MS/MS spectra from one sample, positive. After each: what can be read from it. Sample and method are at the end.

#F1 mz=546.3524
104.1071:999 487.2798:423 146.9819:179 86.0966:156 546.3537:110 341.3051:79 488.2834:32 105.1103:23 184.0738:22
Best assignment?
Ion C26H54NNaO7P+, likely [M+Na]+ of C26H54NO7P; structure open. Estimated probability 0.98. RT = 409 s.
Assigned peaks: 546.3537 C26H54NNaO7P+ precursor; 487.2798 C23H45NaO7P+ loss of C3H9N; 341.3051 C21H41O3+; 146.9819 C2H5NaO4P+; 104.1071 C5H14NO+; 86.0966 C5H12N+

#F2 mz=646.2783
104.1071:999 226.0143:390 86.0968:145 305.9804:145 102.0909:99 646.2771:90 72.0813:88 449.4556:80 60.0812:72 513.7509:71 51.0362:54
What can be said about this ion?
Small ions: 104.1071 C5H14NO+, 86.0968 C5H12N+, 72.0813 C4H10N+, 60.0812 C3H10N+. Commonly read as 104.1071 (choline), though other structures fit. RT = 409 s

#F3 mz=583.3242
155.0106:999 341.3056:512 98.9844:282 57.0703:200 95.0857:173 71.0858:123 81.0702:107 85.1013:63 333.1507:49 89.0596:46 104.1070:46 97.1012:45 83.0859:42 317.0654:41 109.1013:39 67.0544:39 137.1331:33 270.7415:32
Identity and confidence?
Likely the lipid LPI 18:0 (C27H53O12P, [M+H-H2O]+). Estimated probability 0.81. RT = 412 s.
Assigned peaks: 341.3056 C21H41O3+; 155.0106 C3H8O5P+; 98.9844 H4O4P+; 97.1012 C7H13+; 95.0857 C7H11+; 89.0596 C4H9O2+; 85.1013 C6H13+; 83.0859 C6H11+; 81.0702 C6H9+; 71.0858 C5H11+; 57.0703 C4H9+

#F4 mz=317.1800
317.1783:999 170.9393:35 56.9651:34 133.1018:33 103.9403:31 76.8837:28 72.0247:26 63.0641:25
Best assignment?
Ion formula probably C17H25N4S+. This scan alone may not settle the call. RT = 413 s

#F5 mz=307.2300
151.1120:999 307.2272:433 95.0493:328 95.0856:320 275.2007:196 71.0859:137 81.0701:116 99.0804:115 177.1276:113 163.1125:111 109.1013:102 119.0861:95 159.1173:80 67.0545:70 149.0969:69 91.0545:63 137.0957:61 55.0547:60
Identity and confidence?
Tentative formulas, best first: C16H35O3S+, score 0.89. Top candidate: [M+H]+ of C16H34O3S. Assuming C16H35O3S+: assigned ions: 151.1120 C10H15O+, 137.0957 C9H13O+, 119.0861 C9H11+, 109.1013 C8H13+, 99.0804 C6H11O+, 95.0856 C7H11+, 95.0493 C6H7O+, 91.0545 C7H7+, 81.0701 C6H9+, 71.0859 C5H11+, 67.0545 C5H7+, 55.0547 C4H7+. RT = 414 s

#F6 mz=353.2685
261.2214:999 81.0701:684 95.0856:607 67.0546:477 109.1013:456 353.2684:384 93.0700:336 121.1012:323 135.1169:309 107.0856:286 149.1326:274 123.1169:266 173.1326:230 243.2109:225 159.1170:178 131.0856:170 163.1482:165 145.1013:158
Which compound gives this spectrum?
A weak lead: MG 18:3, C21H36O4, [M+H]+. Estimated probability 0.57. RT = 414 s.
Assigned peaks: 353.2684 C21H37O4+ precursor; 261.2214 C18H29O+ loss of C3H8O3; 243.2109 C18H27+; 173.1326 C13H17+; 163.1482 C12H19+; 159.1170 C12H15+; 149.1326 C11H17+; 145.1013 C11H13+; 135.1169 C10H15+; 131.0856 C10H11+; 123.1169 C9H15+; 121.1012 C9H13+; 109.1013 C8H13+; 107.0856 C8H11+; 95.0856 C7H11+; 93.0700 C7H9+; 81.0701 C6H9+; 67.0546 C5H7+

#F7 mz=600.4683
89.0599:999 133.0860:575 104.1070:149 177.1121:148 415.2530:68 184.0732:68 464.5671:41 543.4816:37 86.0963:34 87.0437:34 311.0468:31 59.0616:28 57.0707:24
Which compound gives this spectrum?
Likely Polidocanol, CCCCCCCCCCCCOCCOCCOCCOCCOCCOCCOCCOCCOCCO or a close isomer (C30H62O10, [M+NH4]+). Estimated probability 0.86. RT = 414 s.
Chance of each structure for C30H62O10 [M+NH4]+: Polidocanol, CCCCCCCCCCCCOCCOCCOCCOCCOCCOCCOCCOCCOCCO: 0.86; something else: 0.14
Assigned peaks: 415.2530 C18H39O10+; 177.1121 C8H17O4+; 133.0860 C6H13O3+; 89.0599 C4H9O2+

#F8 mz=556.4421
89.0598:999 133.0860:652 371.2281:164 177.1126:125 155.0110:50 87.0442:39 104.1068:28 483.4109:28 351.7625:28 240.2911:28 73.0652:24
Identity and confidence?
Likely Octaethylene glycol monododecyl ether, CCCCCCCCCCCCOCCOCCOCCOCCOCCOCCOCCOCCO or a close isomer (C28H58O9, [M+NH4]+). Estimated probability 0.74. RT = 415 s.
Chance of each structure for C28H58O9 [M+NH4]+: Octaethylene glycol monododecyl ether, CCCCCCCCCCCCOCCOCCOCCOCCOCCOCCOCCOCCO: 0.74; something else: 0.26
Assigned peaks: 371.2281 C16H35O9+; 177.1126 C8H17O4+; 133.0860 C6H13O3+; 89.0598 C4H9O2+

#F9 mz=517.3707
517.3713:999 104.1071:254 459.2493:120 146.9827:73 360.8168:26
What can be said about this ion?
Composition C26H54NaO8+; not identified further. This ion alone may not settle the call. RT = 416 s

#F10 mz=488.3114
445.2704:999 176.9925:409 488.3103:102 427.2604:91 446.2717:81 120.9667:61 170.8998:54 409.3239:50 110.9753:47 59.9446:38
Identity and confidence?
Likely the lipid LPE O-18:1 (C23H48NO6P, [M+Na]+). Estimated probability 0.71. RT = 417 s.
Assigned peaks: 488.3103 C23H48NNaO6P+ precursor; 445.2704 C21H43NaO6P+ loss of C2H5N; 427.2604 C21H41NaO5P+ loss of C2H7NO; 176.9925 C3H7NaO5P+

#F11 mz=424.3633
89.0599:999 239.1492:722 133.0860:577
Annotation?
Likely Laureth-5, CCCCCCCCCCCCOCCOCCOCCOCCOCCO or a close isomer (C22H46O6, [M+NH4]+). Likely class: Organooxygen compounds. Estimated probability 0.77. RT = 417 s.
Chance of each structure for C22H46O6 [M+NH4]+: Laureth-5, CCCCCCCCCCCCOCCOCCOCCOCCOCCO: 0.48; CCCCCCCCCCC(C)OCCOCCOCCOCCOCCO: 0.17; CCCCCCCCCC(CC)OCCOCCOCCOCCOCCO: 0.09; CCCCCCCC(CCCC)OCCOCCOCCOCCOCCO: 0.04; something else: 0.22
Assigned peaks: 239.1492 C10H23O6+

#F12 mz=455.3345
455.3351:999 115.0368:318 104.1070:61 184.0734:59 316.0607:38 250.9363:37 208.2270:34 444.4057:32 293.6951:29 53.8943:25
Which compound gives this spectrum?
Ion formula probably C24H48NaO6+. Estimated probability 0.66. RT = 418 s.
Chance of each structure for C24H48O6 [M+Na]+: 3-(2,3-Dihydroxypropoxy)-2-hydroxypropyl stearate, CCCCCCCCCCCCCCCCCC(=O)OCC(O)COCC(O)CO: 0.11; something else: 0.89
Assigned peaks: 455.3351 C24H48NaO6+ precursor; 115.0368 C3H8NaO3+

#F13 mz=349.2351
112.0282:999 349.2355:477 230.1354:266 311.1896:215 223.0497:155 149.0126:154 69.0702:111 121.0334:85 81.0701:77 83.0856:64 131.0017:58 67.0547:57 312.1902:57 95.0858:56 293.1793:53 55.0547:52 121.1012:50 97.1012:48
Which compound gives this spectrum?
Small ions: 121.1012 C9H13+, 95.0858 C7H11+, 83.0856 C6H11+, 81.0701 C6H9+, 69.0702 C5H9+, 67.0547 C5H7+, 55.0547 C4H7+. RT = 419 s

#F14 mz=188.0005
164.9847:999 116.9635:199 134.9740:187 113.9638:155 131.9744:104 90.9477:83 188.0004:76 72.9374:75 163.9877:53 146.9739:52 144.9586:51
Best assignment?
Reads as inorganic or metal-containing ion. Estimated probability 0.80. RT = 419 s

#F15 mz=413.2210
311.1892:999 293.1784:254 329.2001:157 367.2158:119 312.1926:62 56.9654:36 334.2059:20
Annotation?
Precursor loses CH2O2 to 367.2158. Tentative formulas, best first: C19H33N4O4S+, score 0.41. RT = 419 s

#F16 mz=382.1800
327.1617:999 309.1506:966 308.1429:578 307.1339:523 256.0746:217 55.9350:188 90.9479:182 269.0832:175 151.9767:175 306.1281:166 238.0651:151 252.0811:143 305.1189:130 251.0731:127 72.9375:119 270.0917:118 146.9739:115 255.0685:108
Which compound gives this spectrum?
Likely iron adduct ion: FeC16H37NO3Cl+. Estimated probability 0.69. RT = 420 s

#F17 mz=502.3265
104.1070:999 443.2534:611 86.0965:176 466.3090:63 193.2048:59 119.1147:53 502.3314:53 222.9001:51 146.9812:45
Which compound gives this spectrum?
Ion C24H50NNaO6P+, likely [M+Na]+ of C24H50NO6P; structure open. Estimated probability 0.99. RT = 421 s.
Assigned peaks: 502.3314 C24H50NNaO6P+ precursor; 443.2534 C21H41NaO6P+ loss of C3H9N; 146.9812 C2H5NaO4P+; 104.1070 C5H14NO+; 86.0965 C5H12N+

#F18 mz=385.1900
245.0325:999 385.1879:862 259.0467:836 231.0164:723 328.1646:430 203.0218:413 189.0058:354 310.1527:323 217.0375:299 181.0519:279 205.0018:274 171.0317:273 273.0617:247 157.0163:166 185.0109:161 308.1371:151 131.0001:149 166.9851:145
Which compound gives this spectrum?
Reads as metal adduct ion. Estimated probability 0.84. RT = 422 s

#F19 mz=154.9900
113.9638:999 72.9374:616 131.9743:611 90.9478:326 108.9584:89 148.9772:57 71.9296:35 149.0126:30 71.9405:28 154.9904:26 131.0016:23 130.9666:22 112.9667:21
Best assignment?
Reads as inorganic or metal-containing ion. Estimated probability 0.80. RT = 422 s

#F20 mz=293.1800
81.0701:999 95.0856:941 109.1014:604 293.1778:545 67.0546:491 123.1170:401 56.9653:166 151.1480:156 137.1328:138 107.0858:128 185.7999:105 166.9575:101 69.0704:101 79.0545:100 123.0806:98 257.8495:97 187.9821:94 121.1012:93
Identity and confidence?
Small ions: 137.1328 C10H17+, 123.1170 C9H15+, 109.1014 C8H13+, 107.0858 C8H11+, 95.0856 C7H11+, 81.0701 C6H9+, 79.0545 C6H7+, 69.0704 C5H9+, 67.0546 C5H7+. Tentative formulas, best first: C15H25N4S+, score 0.15. RT = 423 s

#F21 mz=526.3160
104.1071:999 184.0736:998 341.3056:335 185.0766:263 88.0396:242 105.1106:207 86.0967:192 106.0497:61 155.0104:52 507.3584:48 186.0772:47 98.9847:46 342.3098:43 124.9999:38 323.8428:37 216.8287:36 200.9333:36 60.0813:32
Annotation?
A weak lead: LPS 18:0, C24H48NO9P, [M+H]+. Estimated probability 0.65. RT = 423 s.
Assigned peaks: 341.3056 C21H41O3+; 184.0736 C5H15NO4P+; 155.0104 C3H8O5P+; 106.0497 C3H8NO3+; 104.1071 C5H14NO+; 98.9847 H4O4P+; 88.0396 C3H6NO2+; 86.0967 C5H12N+

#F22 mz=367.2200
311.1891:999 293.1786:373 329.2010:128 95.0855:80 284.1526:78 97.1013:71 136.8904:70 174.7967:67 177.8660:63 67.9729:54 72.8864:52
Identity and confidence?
Small ions: 97.1013 C7H13+, 95.0855 C7H11+. RT = 423 s

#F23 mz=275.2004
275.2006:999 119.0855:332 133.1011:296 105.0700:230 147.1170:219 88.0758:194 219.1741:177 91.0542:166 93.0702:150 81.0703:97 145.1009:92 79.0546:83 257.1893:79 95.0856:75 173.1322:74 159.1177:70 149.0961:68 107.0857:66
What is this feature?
Precursor loses H2O to 257.1893. Small ions: 173.1322 C13H17+, 159.1177 C12H15+, 149.0961 C10H13O+, 147.1170 C11H15+, 145.1009 C11H13+, 133.1011 C10H13+, 119.0855 C9H11+, 107.0857 C8H11+, 105.0700 C8H9+, 95.0856 C7H11+, 93.0702 C7H9+, 91.0542 C7H7+, 81.0703 C6H9+, 79.0546 C6H7+. Commonly read as 91.0542 (benzyl or tropylium), though other structures fit. RT = 424 s

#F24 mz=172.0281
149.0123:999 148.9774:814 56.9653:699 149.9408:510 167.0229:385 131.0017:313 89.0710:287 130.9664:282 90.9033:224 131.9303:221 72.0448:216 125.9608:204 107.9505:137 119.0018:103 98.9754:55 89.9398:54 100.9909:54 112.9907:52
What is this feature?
Likely calcium adduct ion: CaC6H9N2Na+. Estimated probability 0.75. RT = 425 s

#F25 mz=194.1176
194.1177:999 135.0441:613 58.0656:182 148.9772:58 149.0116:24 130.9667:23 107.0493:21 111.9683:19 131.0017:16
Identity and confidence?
[M]+ of C11H16NO2; best candidate, uncertain: (4-carboxyphenyl)methyl-trimethylazanium, C[N+](C)(C)Cc1ccc(C(=O)O)cc1. Estimated probability 0.57. RT = 425 s.
Chance of each structure for C11H16NO2 [M]+: (4-carboxyphenyl)methyl-trimethylazanium, C[N+](C)(C)Cc1ccc(C(=O)O)cc1: 0.57; (3-carboxyphenyl)methyl-trimethylazanium, C[N+](C)(C)Cc1cccc(C(=O)O)c1: 0.06; something else: 0.37
Assigned peaks: 194.1177 C11H16NO2+ precursor; 135.0441 C8H7O2+ loss of C3H9N; 58.0656 C3H8N+

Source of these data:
Organism or sample type: Mus musculus
Acquired on: Q Exactive
Method: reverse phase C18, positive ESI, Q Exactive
Extract: methanol-water (1:1)
Project: ABX 3D Mouse Plates 1-16
Keywords: 3DMouse
